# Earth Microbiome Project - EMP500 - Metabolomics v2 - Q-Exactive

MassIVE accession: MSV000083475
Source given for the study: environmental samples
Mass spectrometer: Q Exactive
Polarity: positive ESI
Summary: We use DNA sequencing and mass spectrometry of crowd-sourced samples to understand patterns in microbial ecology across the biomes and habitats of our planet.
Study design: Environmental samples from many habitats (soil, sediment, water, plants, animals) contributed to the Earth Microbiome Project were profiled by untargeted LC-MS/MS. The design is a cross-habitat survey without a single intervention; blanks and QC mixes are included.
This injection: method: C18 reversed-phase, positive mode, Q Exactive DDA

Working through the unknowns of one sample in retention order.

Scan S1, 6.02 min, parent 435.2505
57.0340:20[C3H5O+] 57.0703:32[C4H9+] 67.0546:6[C5H7+] 69.0702:10[C5H9+] 71.0858:26[C5H11+] 81.0700:13[C6H9+] 83.0856:8[C6H11+] 85.1012:17[C6H13+] 95.0855:23[C7H11+] 98.9841:41[H4O4P+] 109.1011:12[C8H13+] 123.1168:6[C9H15+] 136.9998:82[C3H6O4P+] 155.0103:100[C3H8O5P+] 193.0260:16[C6H10O5P+] 211.0367:16[C6H12O6P+] 225.2203:5[C15H29O+] 299.2579:69[C18H35O3+ loss of C3H5O4P] 435.2499:45[precursor]
Annotation: A weak lead: LPG 15:0, C21H43O9P, [M+H-2H2O]+.

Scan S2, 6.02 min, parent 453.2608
57.0339:6[C3H5O+] 57.0704:27[C4H9+] 67.0545:5[C5H7+] 69.0702:8[C5H9+] 71.0858:20[C5H11+] 81.0700:11[C6H9+] 83.0856:7[C6H11+] 85.1013:14[C6H13+] 95.0855:18[C7H11+] 97.1012:3 98.9841:14[H4O4P+] 109.1012:11[C8H13+] 123.1169:3 136.9999:4[C3H6O4P+] 155.0103:53[C3H8O5P+] 225.2215:5[C15H29O+] 299.2579:100[C18H35O3+ loss of C3H7O5P] 435.2508:10[C21H40O7P+ loss of H2O]
Annotation: Tentative composition C21H42O8P+. Likely class: Glycerophospholipids.

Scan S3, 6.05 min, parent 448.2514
67.0545:66[C5H7+] 69.0701:34[C5H9+] 79.0544:41[C6H7+] 81.0700:69[C6H9+] 88.0394:47[C3H6NO2+] 91.0542:54[C7H7+] 93.0699:56[C7H9+] 95.0127:29[C5H3O2+] 95.0856:52[C7H11+] 105.0695:26[C8H9+] 107.0856:28[C8H11+] 109.1011:27[C8H13+] 117.0698:25[C9H9+] 119.0853:45[C9H11+] 121.1012:26[C9H13+] 123.0439:29[C7H7O2+] 131.0854:29[C10H11+] 133.1008:26[C10H13+] 157.1009:26[C12H13+] 171.1165:24[C13H15+] 197.0264:25[C9H9O3S+] 448.2516:100[precursor]
Annotation: Tentative composition C25H38NO4S+.

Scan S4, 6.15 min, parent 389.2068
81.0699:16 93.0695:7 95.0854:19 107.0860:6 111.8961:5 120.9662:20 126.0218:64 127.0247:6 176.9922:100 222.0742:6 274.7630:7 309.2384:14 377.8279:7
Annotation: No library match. Formula: undetermined. Fragments with one fitting formula: 95.0854 C7H11+, 93.0695 C7H9+, 81.0699 C6H9+.

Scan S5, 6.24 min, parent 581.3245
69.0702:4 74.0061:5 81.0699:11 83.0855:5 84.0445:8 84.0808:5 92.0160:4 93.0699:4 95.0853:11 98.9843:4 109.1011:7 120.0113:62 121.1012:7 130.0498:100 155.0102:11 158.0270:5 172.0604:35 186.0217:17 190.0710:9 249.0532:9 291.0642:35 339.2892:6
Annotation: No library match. Formula: undetermined. Fragments with one fitting formula: 172.0604 C7H10NO4+, 130.0498 C5H8NO3+, 121.1012 C9H13+, 109.1011 C8H13+, 95.0853 C7H11+, 84.0445 C4H6NO+, 83.0855 C6H11+, 81.0699 C6H9+.

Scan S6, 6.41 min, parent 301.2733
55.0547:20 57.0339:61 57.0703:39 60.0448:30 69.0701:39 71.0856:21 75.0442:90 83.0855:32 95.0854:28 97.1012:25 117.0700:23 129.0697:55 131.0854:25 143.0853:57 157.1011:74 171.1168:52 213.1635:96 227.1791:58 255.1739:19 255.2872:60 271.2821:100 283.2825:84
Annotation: Composition C18H37O3+; not identified further. This scan alone may not settle the call.

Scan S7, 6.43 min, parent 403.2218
63.0310:2 80.8975:2 81.0702:3[C6H9+] 95.0854:3[C7H11+] 97.1011:2 120.9662:14 133.0999:2 176.9921:59[C3H7NaO5P+] 237.7889:2 260.9277:2 323.2531:7 387.6665:3 397.9917:2 403.2206:100[precursor]
Annotation: Tentative composition C18H37NaO6P+.
Chance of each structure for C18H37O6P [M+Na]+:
0.13 12-phosphonooxyoctadecanoate, CCCCCCC(CCCCCCCCCCC(=O)O)OP(=O)(O)O
0.11 1-O-pentadecylglycerone 3-phosphate, CCCCCCCCCCCCCCCOCC(=O)COP(=O)(O)O
0.05 9-phosphonooxyoctadecanoic acid, CCCCCCCCCC(CCCCCCCC(=O)O)OP(=O)(O)O
0.05 10-phosphonooxyoctadecanoic acid, CCCCCCCCC(CCCCCCCCC(=O)O)OP(=O)(O)O
0.04 (2-tetradecyl-1,3-dioxan-5-yl) dihydrogen phosphate, CCCCCCCCCCCCCCC1OCC(OP(=O)(O)O)CO1
0.62 not listed

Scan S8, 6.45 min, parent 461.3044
55.0182:9[C3H3O+] 55.0547:9[C4H7+] 57.0703:16[C4H9+] 69.0702:18[C5H9+] 76.0218:9[C2H6NS+] 81.0699:11[C6H9+] 83.0856:24[C6H11+] 95.0855:14[C7H11+] 97.1010:16[C7H13+] 107.0855:9[C8H11+] 111.1168:8[C8H15+] 116.0165:48[C4H6NOS+] 121.1012:15[C9H13+] 123.1163:7[C9H15+] 135.1167:13[C10H15+] 144.0108:37[C5H6NO2S+] 162.0217:100[C5H8NO3S+] 165.0916:29[C10H13O2+] 265.2519:69[C18H33O+ loss of C5H12N2O4S] 340.2672:7[C20H38NOS+ loss of C3H7NO4] 358.2768:13[C20H40NO2S+ loss of C3H5NO3] 368.2641:8
Annotation: Tentative composition C23H45N2O5S+. This ion alone may not settle the call.
